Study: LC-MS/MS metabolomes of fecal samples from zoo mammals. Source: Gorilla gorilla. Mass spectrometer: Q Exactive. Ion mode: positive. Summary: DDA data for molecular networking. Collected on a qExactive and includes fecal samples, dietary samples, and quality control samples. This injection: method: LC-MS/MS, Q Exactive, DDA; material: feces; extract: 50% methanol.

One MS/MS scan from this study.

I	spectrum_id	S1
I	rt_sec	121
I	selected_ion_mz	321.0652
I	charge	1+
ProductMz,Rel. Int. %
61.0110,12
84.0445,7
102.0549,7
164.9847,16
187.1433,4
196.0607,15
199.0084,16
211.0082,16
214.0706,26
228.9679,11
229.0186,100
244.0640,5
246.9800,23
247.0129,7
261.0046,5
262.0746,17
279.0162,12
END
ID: Reads as iron adduct ion (FeC15H18N2ONa+). This scan alone may not settle the call.
